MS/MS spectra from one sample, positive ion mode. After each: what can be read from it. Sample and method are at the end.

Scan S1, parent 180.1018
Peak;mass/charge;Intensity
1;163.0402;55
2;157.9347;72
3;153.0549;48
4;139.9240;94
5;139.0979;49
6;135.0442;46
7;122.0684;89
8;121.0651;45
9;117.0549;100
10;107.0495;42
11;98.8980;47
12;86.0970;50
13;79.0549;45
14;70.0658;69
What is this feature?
Ion formula C10H14NO2+; adduct and structure open. Some main peaks are unassigned, so the spectrum may be mixed. tR 4.8 min.

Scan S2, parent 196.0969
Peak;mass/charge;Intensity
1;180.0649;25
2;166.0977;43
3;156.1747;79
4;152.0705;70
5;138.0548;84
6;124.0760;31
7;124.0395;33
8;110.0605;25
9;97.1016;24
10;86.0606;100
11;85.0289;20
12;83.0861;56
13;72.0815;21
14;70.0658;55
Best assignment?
Best ion formula, uncertain: C10H14NO3+. Estimated probability 0.65. tR 4.8 min.
Peak formulas, by exact mass: 70.0658: C4H8N+; 72.0815: C4H10N+; 83.0861: C6H11+; 85.0289: C4H5O2+; 86.0606: C4H8NO+; 97.1016: C7H13+ loss of C3HNO3; 110.0605: C6H8NO+ loss of C4H6O2; 124.0395: C6H6NO2+ loss of C4H8O; 124.0760: C7H10NO+ loss of C3H4O2; 138.0548: C7H8NO2+ loss of C3H6O; 152.0705: C8H10NO2+ loss of C2H4O

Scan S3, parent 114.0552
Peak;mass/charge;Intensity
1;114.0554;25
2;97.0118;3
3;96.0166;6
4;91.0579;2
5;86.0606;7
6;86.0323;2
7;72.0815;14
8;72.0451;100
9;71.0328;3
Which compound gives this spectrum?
Ion C5H8NO2+, likely [M+H]+ of C5H7NO2; structure open. Estimated probability 0.84. tR 4.8 min.
Peak formulas, by exact mass: 72.0451: C3H6NO+ loss of C2H2O; 86.0606: C4H8NO+ loss of CO; 114.0554: C5H8NO2+ precursor

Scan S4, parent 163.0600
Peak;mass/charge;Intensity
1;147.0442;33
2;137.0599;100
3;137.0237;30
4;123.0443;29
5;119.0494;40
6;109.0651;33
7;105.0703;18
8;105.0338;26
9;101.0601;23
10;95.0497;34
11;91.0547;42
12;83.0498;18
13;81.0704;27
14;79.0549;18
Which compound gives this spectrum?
Best ion formula, uncertain: C6H11O5+. A better scan would help confirm this. Some main peaks are unassigned, so the spectrum may be mixed. tR 4.8 min.

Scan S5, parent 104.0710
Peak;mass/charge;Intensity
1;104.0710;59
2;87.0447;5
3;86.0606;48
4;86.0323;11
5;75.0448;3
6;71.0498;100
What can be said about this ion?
Ion C4H10NO2+, likely [M+H]+ of C4H9NO2; structure open. tR 4.8 min.

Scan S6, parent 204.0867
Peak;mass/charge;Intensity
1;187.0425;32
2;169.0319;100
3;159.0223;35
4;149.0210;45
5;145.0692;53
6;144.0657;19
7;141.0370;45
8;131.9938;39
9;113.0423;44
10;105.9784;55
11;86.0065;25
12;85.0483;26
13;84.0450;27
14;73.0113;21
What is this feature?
Best ion formula, uncertain: C8H14NO5+. Some main peaks are unassigned, so the spectrum may be mixed. tR 4.8 min.

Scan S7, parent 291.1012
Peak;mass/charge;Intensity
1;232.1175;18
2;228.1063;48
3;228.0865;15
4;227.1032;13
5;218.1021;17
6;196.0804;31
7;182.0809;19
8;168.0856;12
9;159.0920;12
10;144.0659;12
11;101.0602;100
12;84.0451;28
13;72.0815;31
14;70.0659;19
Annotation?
Ion C11H19N2O5S+, likely [M+H-H2O]+ of C11H20N2O6S; structure open. Likely class: Carboxylic acids and derivatives. A better scan would help confirm this. Estimated probability 0.75. tR 4.8 min.
Peak formulas, by exact mass: 70.0659: C4H8N+; 72.0815: C4H10N+; 84.0451: C4H6NO+; 101.0602: C5H9O2+; 144.0659: C6H10NO3+; 159.0920: C10H11N2+; 182.0809: C9H12NO3+; 196.0804: C10H14NOS+ loss of CH5NO4; 218.1021: C9H16NO5+ loss of C2H3NS; 227.1032: C10H15N2O4+ loss of CH4OS; 228.0865: C10H14NO5+ loss of CH5NS
Ranked candidates for C11H20N2O6S [M+H-H2O]+: COC(=O)C(CC[S+](C)[O-])NC(=O)C(N)CCC(=O)O (in silico): 0.11; none of these: 0.89

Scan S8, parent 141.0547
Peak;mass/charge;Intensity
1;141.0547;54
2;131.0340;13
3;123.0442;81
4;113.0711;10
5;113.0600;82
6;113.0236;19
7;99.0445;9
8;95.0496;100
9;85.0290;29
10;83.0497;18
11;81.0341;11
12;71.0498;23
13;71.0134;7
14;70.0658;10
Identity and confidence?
Losses from the precursor: H2O to 123.0442, CO to 113.0600, C2H4 to 113.0236, CH2O2 to 95.0496. Low-mass fragments fit 123.0442 C7H7O2+, 113.0600 C6H9O2+, 113.0236 C5H5O3+, 99.0445 C5H7O2+, 95.0496 C6H7O+, 85.0290 C4H5O2+, 83.0497 C5H7O+, 81.0341 C5H5O+. No formula scored well. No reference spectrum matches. tR 4.9 min.

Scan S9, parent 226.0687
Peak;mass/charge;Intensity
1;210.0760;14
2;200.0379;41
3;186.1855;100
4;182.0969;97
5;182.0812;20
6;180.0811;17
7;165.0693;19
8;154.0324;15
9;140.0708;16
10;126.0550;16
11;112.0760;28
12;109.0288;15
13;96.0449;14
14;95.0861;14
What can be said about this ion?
Ion formula C8H13NNaO5+; adduct and structure open. This ion alone may not settle the call. Some main peaks are unassigned, so the spectrum may be mixed. tR 4.9 min.

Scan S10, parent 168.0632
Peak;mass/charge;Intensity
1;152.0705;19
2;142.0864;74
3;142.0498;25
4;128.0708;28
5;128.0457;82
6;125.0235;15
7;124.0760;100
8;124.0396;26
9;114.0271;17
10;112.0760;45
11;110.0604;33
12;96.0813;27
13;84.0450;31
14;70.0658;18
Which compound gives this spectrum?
Ion formula C6H11NNaO3+; adduct and structure open. This ion alone may not settle the call. tR 4.9 min.

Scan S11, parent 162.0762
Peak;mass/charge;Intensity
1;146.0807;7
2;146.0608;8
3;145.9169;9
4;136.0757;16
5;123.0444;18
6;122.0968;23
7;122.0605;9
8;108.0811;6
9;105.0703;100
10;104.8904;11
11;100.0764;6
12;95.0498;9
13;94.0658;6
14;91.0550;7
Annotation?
Best ion formula, uncertain: C6H12NO4+. This ion alone may not settle the call. Some main peaks are unassigned, so the spectrum may be mixed. tR 4.9 min.

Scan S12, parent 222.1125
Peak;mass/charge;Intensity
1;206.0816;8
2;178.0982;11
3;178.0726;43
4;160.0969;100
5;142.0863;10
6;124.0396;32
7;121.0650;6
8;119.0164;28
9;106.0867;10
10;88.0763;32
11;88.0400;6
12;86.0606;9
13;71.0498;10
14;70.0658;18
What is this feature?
Best ion formula, uncertain: C12H16NO3+. tR 5.0 min.

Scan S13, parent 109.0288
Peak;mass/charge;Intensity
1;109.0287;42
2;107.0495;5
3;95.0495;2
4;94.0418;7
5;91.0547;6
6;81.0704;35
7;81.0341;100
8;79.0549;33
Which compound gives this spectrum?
Best ion formula, uncertain: C6H5O2+. Possibly formed in the source. Estimated probability 0.89. tR 5.0 min.
Peak formulas, by exact mass: 81.0341: C5H5O+ loss of CO; 109.0287: C6H5O2+ precursor

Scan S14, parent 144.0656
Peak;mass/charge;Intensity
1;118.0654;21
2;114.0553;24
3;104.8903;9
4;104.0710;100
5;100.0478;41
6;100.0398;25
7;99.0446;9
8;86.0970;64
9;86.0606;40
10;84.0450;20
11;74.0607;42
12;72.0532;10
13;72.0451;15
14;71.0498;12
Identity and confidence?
Ion formula C6H10NO3+; adduct and structure open. A better scan would help confirm this. Estimated probability 0.97. tR 5.1 min.
Peak formulas, by exact mass: 71.0498: C4H7O+ loss of C2H3NO2; 72.0451: C3H6NO+ loss of C3H4O2; 74.0607: C3H8NO+ loss of C3H2O2; 84.0450: C4H6NO+ loss of C2H4O2; 86.0606: C4H8NO+ loss of C2H2O2; 99.0446: C5H7O2+ loss of CH3NO; 100.0398: C4H6NO2+ loss of C2H4O; 114.0553: C5H8NO2+ loss of CH2O

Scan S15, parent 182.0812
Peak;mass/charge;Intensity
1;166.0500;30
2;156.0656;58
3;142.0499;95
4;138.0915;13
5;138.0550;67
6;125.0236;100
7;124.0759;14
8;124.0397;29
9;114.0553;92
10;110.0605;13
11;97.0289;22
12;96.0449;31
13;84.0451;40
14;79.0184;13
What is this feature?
Best ion formula, uncertain: C9H12NO3+. Estimated probability 0.79. tR 5.1 min.
Peak formulas, by exact mass: 79.0184: C5H3O+; 84.0451: C4H6NO+ loss of C5H6O2; 96.0449: C5H6NO+ loss of C4H6O2; 97.0289: C5H5O2+ loss of C4H7NO; 110.0605: C6H8NO+ loss of C3H4O2; 114.0553: C5H8NO2+ loss of C4H4O; 124.0397: C6H6NO2+ loss of C3H6O; 124.0759: C7H10NO+ loss of C2H2O2; 125.0236: C6H5O3+ loss of C3H7N; 138.0550: C7H8NO2+ loss of C2H4O; 138.0915: C8H12NO+ loss of CO2; 142.0499: C6H8NO3+ loss of C3H4; 156.0656: C7H10NO3+ loss of C2H2; 166.0500: C8H8NO3+ loss of CH4

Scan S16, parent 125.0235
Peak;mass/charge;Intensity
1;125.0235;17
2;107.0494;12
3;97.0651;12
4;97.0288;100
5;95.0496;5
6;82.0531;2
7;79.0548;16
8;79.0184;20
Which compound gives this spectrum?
Best ion formula, uncertain: C6H5O3+. Estimated probability 0.79. tR 5.1 min.
Peak formulas, by exact mass: 79.0184: C5H3O+ loss of CH2O2; 97.0288: C5H5O2+ loss of CO; 125.0235: C6H5O3+ precursor
Ranked candidates: O=C1C=CC(O)=CC1=O as [M+H]+ (in silico): 0.08; 2,5-Furandicarboxaldehyde, O=Cc1ccc(C=O)o1 as [M+H]+: 0.06; cis,cis-muconic acid, O=C(O)C=CC=CC(=O)O as [M+H-H2O]+: 0.05; 2-(5-oxofuran-2-ylidene)acetaldehyde, O=CC=C1C=CC(=O)O1 as [M+H]+: 0.03; none of these: 0.78

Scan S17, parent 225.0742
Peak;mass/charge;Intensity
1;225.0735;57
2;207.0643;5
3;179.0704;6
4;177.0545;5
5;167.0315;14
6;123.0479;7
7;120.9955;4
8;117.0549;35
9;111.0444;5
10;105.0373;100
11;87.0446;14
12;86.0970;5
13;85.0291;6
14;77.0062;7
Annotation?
Low-mass fragments fit 117.0549 C5H9O3+, 111.0444 C6H7O2+, 87.0446 C4H7O2+. No formula scored well. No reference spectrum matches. tR 5.1 min.

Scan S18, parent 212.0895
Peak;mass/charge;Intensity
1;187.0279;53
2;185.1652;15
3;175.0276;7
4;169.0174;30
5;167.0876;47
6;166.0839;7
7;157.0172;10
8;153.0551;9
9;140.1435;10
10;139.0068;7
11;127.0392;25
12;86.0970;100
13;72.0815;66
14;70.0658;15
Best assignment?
Best ion formula, uncertain: C8H15NNaO4+. This ion alone may not settle the call. Estimated probability 0.87. tR 5.1 min.
Peak formulas, by exact mass: 70.0658: C4H8N+; 72.0815: C4H10N+; 86.0970: C5H12N+; 127.0392: C6H7O3+ loss of C2H8NNaO; 153.0551: C8H9O3+ loss of H6NNaO; 166.0839: C7H13NNaO2+ loss of CH2O2

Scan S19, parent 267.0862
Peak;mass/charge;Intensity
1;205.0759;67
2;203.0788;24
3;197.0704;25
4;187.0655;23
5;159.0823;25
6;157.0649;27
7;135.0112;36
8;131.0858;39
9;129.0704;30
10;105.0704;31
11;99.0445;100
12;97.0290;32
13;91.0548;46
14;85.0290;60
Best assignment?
Best ion formula, uncertain: C13H15O6+. Estimated probability 0.83. tR 5.2 min.
Peak formulas, by exact mass: 85.0290: C4H5O2+; 91.0548: C7H7+; 97.0290: C5H5O2+; 99.0445: C5H7O2+; 105.0704: C8H9+; 129.0704: C10H9+; 131.0858: C10H11+; 157.0649: C11H9O+

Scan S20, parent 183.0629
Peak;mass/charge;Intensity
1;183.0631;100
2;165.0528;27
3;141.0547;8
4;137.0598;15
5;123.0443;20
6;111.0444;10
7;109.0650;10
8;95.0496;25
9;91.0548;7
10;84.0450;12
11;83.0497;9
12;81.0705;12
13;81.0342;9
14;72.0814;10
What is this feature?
Losses from the precursor: H2O to 165.0528. Low-mass fragments fit 141.0547 C7H9O3+, 111.0444 C6H7O2+, 83.0497 C5H7O+, 81.0705 C6H9+. No formula scored well. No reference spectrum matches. tR 5.2 min.

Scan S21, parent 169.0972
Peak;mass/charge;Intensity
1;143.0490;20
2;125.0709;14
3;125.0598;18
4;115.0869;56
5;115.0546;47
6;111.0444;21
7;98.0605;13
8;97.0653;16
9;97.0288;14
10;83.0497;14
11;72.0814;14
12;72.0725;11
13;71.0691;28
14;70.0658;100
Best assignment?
Ion C8H13N2O2+, likely [M+H]+ of C8H12N2O2; structure open. Estimated probability 0.76. tR 5.2 min.
Peak formulas, by exact mass: 70.0658: C4H8N+ loss of C4H5NO2; 72.0814: C4H10N+ loss of C4H3NO2; 83.0497: C5H7O+ loss of C3H6N2O; 97.0288: C5H5O2+ loss of C3H8N2; 97.0653: C6H9O+ loss of C2H4N2O; 98.0605: C5H8NO+ loss of C3H5NO; 111.0444: C6H7O2+ loss of C2H6N2; 115.0869: C5H11N2O+ loss of C3H2O; 125.0598: C7H9O2+ loss of CH4N2; 125.0709: C6H9N2O+ loss of C2H4O
Ranked candidates for C8H12N2O2 [M+H]+: Cyclo(-Ala-Pro), CC1N=C(O)C2CCCN2C1=O: 0.08; N-prop-2-enoylpyrrolidine-2-carboxamide, C=CC(=O)NC(=O)C1CCCN1: 0.07; none of these: 0.85

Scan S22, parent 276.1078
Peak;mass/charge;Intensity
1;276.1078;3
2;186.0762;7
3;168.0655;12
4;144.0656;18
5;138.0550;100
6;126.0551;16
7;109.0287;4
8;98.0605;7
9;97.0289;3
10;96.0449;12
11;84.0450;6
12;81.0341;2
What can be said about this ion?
Likely N-Acetylmuramic Acid, CC(=O)NC1C(O)OC(CO)C(O)C1OC(C)C(=O)O (C11H19NO8, [M+H-H2O]+). Likely class: Organooxygen compounds. Estimated probability 0.77. tR 5.2 min.
Peak formulas, by exact mass: 84.0450: C4H6NO+; 96.0449: C5H6NO+; 98.0605: C5H8NO+; 126.0551: C6H8NO2+; 138.0550: C7H8NO2+; 144.0656: C6H10NO3+; 168.0655: C8H10NO3+; 186.0762: C8H12NO4+ loss of C3H6O3; 276.1078: C11H18NO7+ precursor
Ranked candidates: N-Acetylmuramic Acid, CC(=O)NC1C(O)OC(CO)C(O)C1OC(C)C(=O)O as [M+H-H2O]+: 0.77; CC(O)=NC1C2OCC(O2)C(O)C1OC(C)C(=O)O as [M+H]+: 0.13; none of these: 0.10

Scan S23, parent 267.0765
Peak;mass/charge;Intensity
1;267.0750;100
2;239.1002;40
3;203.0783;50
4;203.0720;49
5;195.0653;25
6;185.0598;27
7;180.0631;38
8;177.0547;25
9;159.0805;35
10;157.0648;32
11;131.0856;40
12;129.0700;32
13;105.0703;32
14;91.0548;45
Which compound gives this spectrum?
Low-mass fragments fit 159.0805 C11H11O+, 157.0648 C11H9O+, 131.0856 C10H11+, 129.0700 C10H9+, 105.0703 C8H9+, 91.0548 C7H7+. Possible markers: 91.0548 (benzyl or tropylium). No formula scored well. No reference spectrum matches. tR 5.3 min.

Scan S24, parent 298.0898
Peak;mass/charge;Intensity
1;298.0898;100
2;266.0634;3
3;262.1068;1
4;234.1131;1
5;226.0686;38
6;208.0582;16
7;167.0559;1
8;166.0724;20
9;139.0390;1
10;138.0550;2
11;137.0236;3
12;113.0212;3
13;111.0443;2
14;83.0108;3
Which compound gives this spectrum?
Ion C11H17NNaO7+, likely [M+Na]+ of C11H17NO7; structure open. Estimated probability 0.83. tR 5.3 min.
Peak formulas, by exact mass: 83.0108: C2H4NaO2+; 111.0443: C6H7O2+; 113.0212: C3H6NaO3+; 137.0236: C7H5O3+; 138.0550: C7H8NO2+; 208.0582: C8H11NNaO4+ loss of C3H6O3; 226.0686: C8H13NNaO5+ loss of C3H4O2; 266.0634: C10H13NNaO6+ loss of CH4O; 298.0898: C11H17NNaO7+ precursor
Ranked candidates for C11H17NO7 [M+Na]+: CC(O)=NC1C2OCC(O2)C(O)C1OC(C)C(=O)O: 0.29; CC(=O)NC1C2COC(O2)C(O)C1OC(C)C(=O)O: 0.07; C=CC(=O)N(C(C)=O)C1C(O)OC(CO)C(O)C1O: 0.04; none of these: 0.60

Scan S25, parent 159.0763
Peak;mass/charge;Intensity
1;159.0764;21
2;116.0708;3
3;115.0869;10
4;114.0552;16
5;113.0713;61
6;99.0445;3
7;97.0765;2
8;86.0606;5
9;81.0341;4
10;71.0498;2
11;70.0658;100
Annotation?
Ion C6H11N2O3+, likely [M+H]+ of C6H10N2O3; structure open. Likely class: Carboxylic acids and derivatives. Estimated probability 0.86. tR 5.3 min.
Peak formulas, by exact mass: 70.0658: C4H8N+ loss of C2H3NO3; 86.0606: C4H8NO+ loss of C2H3NO2; 113.0713: C5H9N2O+ loss of CH2O2; 114.0552: C5H8NO2+ loss of CH3NO; 115.0869: C5H11N2O+ loss of CO2; 159.0764: C6H11N2O3+ precursor
Ranked candidates for C6H10N2O3 [M+H]+: NC(CCCN=C=O)C(=O)O (in silico): 0.09; 2-oxo-1,3-diazepane-4-carboxylic acid, O=C1NCCCC(C(=O)O)N1: 0.07; none of these: 0.84

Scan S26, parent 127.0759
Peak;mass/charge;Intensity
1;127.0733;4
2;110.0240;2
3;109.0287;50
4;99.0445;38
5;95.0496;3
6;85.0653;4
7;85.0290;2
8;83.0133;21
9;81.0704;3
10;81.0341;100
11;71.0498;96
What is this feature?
Ion C7H11O2+, likely [M+H]+ of C7H10O2; structure open. Estimated probability 0.78. tR 5.4 min.
Peak formulas, by exact mass: 71.0498: C4H7O+ loss of C3H4O; 81.0341: C5H5O+ loss of C2H6O; 83.0133: C4H3O2+ loss of C3H8; 99.0445: C5H7O2+ loss of C2H4
Ranked candidates for C7H10O2 [M+H]+: 2-(Ethoxymethyl)furan, CCOCc1ccco1: 0.34; 6-heptynoic acid, C#CCCCCC(=O)O: 0.08; 3-propylcyclobutane-1,2-dione, CCCC1CC(=O)C1=O: 0.03; none of these: 0.55

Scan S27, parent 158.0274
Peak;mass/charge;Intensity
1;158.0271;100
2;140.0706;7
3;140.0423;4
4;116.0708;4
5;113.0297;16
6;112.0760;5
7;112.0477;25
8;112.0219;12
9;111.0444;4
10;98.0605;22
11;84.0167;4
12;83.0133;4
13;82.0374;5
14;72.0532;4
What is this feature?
Best ion formula, uncertain: C6H8NO2S+. The call may need more than this one scan. Estimated probability 0.54. tR 5.4 min.
Peak formulas, by exact mass: 83.0133: C4H3O2+ loss of C2H5NS; 98.0605: C5H8NO+ loss of COS; 111.0444: C6H7O2+ loss of HNS; 112.0219: C5H6NS+ loss of CH2O2; 158.0271: C6H8NO2S+ precursor
Ranked candidates for C6H7NO2S [M+H]+: Cc1ncsc1CC(=O)O: 0.16; 2-(1-methylidene-1,3-thiazol-5-yl)acetic acid, C=S1C=NC=C1CC(=O)O: 0.03; none of these: 0.81

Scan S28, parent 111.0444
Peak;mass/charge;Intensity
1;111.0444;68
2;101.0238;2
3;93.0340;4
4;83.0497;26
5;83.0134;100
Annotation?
Best ion formula, uncertain: C6H7O2+. Estimated probability 0.68. tR 5.4 min.
Peak formulas, by exact mass: 83.0134: C4H3O2+ loss of C2H4; 83.0497: C5H7O+ loss of CO; 93.0340: C6H5O+ loss of H2O; 111.0444: C6H7O2+ precursor

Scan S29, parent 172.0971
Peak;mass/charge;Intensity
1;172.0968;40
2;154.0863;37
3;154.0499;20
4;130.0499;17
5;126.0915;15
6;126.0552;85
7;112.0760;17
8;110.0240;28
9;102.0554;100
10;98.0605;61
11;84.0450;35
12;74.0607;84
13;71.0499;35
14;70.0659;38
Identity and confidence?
Ion C8H14NO3+, likely [M+H]+ of C8H13NO3; structure open. Estimated probability 0.84. tR 5.5 min.
Peak formulas, by exact mass: 70.0659: C4H8N+; 71.0499: C4H7O+; 74.0607: C3H8NO+ loss of C5H6O2; 84.0450: C4H6NO+ loss of C4H8O2; 98.0605: C5H8NO+ loss of C3H6O2; 102.0554: C4H8NO2+ loss of C4H6O; 110.0240: C5H4NO2+ loss of C3H10O; 112.0760: C6H10NO+ loss of C2H4O2; 126.0552: C6H8NO2+ loss of C2H6O; 126.0915: C7H12NO+ loss of CH2O2; 130.0499: C5H8NO3+ loss of C3H6; 154.0863: C8H12NO2+ loss of H2O; 172.0968: C8H14NO3+ precursor

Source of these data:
Organism listed for the study: Streptomyces
Instrument: Q Exactive
Genotype: wild type
Extract: methanol
Data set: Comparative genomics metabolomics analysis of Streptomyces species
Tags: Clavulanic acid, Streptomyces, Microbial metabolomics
